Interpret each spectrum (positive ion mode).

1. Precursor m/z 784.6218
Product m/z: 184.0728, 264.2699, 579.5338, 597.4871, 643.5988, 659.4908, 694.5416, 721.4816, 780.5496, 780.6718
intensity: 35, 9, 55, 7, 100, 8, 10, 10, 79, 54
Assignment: Best ion formula, uncertain: C45H87NO7P+. This scan alone may not settle the call. Observed at 8.2 min.
Peaks: 694.5416 = C45H75O3P+• | 597.4871 = C32H70O7P+ (C13H17N lost) | 579.5338 = C37H71O4+ | 264.2699 = C18H34N+ | 184.0728 = C5H15NO4P+

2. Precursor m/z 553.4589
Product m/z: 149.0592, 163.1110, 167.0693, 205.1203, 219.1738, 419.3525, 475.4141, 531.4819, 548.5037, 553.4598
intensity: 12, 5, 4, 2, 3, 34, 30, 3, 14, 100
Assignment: [M+Na]+ of C35H62O3; probably Irganox 1076, CCCCCCCCCCCCCCCCCCOC(=O)CCc1cc(C(C)(C)C)c(O)c(C(C)(C)C)c1 or a near isomer. Class: Fatty Acyls. Another ion of the same compound would help confirm this. Observed at 8.2 min.
Peaks: 553.4598 = C35H62NaO3+ precursor | 219.1738 = C15H23O+ | 205.1203 = C11H18NaO2+ | 167.0693 = C9H11O3+ | 163.1110 = C11H15O+ | 149.0592 = C9H9O2+

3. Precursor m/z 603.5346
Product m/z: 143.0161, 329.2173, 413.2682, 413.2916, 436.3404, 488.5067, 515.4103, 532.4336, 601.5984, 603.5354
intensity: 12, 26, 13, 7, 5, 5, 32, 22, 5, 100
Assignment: Best ion formula, uncertain: C39H71O4+. Some main peaks are unassigned, so the spectrum may be mixed. Observed at 8.1 min.

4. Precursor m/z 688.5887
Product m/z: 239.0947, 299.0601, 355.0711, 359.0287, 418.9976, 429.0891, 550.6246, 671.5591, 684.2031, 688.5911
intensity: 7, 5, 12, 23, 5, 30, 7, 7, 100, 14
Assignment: Reads as siloxane background ion. Observed at 8.1 min.

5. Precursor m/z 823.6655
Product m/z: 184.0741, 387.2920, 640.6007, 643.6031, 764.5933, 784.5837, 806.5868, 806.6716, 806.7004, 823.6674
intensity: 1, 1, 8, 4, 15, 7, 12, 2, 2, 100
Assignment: Likely formula C46H93N2O6P ([M+Na]+, ion C46H93N2NaO6P+). This scan alone may not settle the call. Observed at 8.2 min.
Peaks: 823.6674 = C46H93N2NaO6P+ precursor | 764.5933 = C43H84NNaO6P+ (C3H9N lost)

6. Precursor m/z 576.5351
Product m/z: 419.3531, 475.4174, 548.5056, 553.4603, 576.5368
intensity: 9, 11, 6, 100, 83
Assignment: Best ion formula, uncertain: C37H70NO3+. This scan alone may not settle the call. Some main peaks are unassigned, so the spectrum may be mixed. Observed at 8.2 min.

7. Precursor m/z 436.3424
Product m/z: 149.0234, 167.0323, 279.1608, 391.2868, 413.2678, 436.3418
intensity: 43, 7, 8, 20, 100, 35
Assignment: Ion formula C26H46NO4+; adduct and structure open. This scan alone may not settle the call. Some main peaks are unassigned, so the spectrum may be mixed. Observed at 8.1 min.

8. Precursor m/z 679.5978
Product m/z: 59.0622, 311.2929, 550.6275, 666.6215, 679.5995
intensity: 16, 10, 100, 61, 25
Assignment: Reads as inorganic or metal-containing ion. This scan alone may not settle the call. Observed at 8.1 min.

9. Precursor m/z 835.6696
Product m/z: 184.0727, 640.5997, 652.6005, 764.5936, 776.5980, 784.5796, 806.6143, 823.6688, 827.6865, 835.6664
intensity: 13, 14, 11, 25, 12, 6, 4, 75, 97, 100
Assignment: Best ion formula, uncertain: C47H93N2NaO6P+. This scan alone may not settle the call. Observed at 8.2 min.
Peaks: 835.6664 = C47H93N2NaO6P+ precursor | 776.5980 = C44H84NNaO6P+ (C3H9N lost) | 764.5936 = C43H84NNaO6P+ (C4H9N lost)

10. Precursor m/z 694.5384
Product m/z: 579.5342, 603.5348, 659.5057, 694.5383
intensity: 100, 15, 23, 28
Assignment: Best ion formula, uncertain: C37H77NO8P+. Observed at 8.2 min.

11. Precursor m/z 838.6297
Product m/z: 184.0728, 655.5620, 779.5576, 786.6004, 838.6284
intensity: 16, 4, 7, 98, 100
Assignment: Best ion formula, uncertain: C48H89NO8P+. Observed at 8.1 min.
Peaks: 838.6284 = C48H89NO8P+ precursor | 786.6004 = C44H85NO8P+ (C4H4 lost) | 779.5576 = C45H80O8P+ (C3H9N lost) | 184.0728 = C5H15NO4P+

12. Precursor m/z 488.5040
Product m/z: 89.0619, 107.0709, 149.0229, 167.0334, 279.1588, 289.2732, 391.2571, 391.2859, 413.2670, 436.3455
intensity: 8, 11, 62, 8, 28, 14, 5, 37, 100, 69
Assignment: Ion formula C30H66NO3+; adduct and structure open. This scan alone may not settle the call. Some main peaks are unassigned, so the spectrum may be mixed. Observed at 8.1 min.

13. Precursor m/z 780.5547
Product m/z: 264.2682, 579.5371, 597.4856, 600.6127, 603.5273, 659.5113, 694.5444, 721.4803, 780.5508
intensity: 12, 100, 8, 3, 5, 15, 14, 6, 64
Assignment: Best ion formula, uncertain: C42H80NNaO8P+. This scan alone may not settle the call. Observed at 8.2 min.
Peaks: 780.5508 = C42H80NNaO8P+ precursor | 721.4803 = C39H71NaO8P+ (C3H9N lost) | 659.5113 = C39H73NaO4P+ (C3H7NO4 lost) | 579.5371 = C37H71O4+

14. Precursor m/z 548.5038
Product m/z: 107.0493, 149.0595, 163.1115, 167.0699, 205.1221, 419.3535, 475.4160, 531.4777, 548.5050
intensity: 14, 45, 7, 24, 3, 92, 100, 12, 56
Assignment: [M+NH4]+ of C35H62O3; probably Irganox 1076, CCCCCCCCCCCCCCCCCCOC(=O)CCc1cc(C(C)(C)C)c(O)c(C(C)(C)C)c1 or a near isomer. Class: Fatty Acyls. Observed at 8.2 min.
Ranked candidates for C35H62O3 [M+NH4]+: Irganox 1076, CCCCCCCCCCCCCCCCCCOC(=O)CCc1cc(C(C)(C)C)c(O)c(C(C)(C)C)c1 (77%) | octadecyl 3-(2,3-ditert-butyl-4-hydroxyphenyl)propanoate, CCCCCCCCCCCCCCCCCCOC(=O)CCc1ccc(O)c(C(C)(C)C)c1C(C)(C)C (3%) | none of these (20%)
Peaks: 548.5050 = C35H66NO3+ precursor | 531.4777 = C35H63O3+ (NH3 lost) | 475.4160 = C31H55O3+ (C4H11N lost) | 419.3535 = C27H47O3+ (C8H19N lost) | 167.0699 = C9H11O3+ | 163.1115 = C11H15O+ | 149.0595 = C9H9O2+ | 107.0493 = C7H7O+

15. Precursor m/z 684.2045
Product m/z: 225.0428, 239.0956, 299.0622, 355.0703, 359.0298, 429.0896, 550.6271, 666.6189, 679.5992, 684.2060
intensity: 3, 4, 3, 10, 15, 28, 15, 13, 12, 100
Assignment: Reads as siloxane background ion. Observed at 8.1 min.

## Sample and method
Sample origin: Mus musculus
Preparation in this study: Plasma from 10-month-old offspring analysed by untargeted QTOF LC-MS; pooled plasma, experiment pool and lipid standard runs included.
Study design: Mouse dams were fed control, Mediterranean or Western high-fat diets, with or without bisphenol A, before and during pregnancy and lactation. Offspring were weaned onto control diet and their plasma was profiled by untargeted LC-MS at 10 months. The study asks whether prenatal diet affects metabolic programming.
Sample metadata: material: plasma; treatment: maternal Western diet plus BPA; time: 10 months
Project: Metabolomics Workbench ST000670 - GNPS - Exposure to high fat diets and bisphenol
Tags: Metabolomics Workbench, ST000670, MS analysis
Accession: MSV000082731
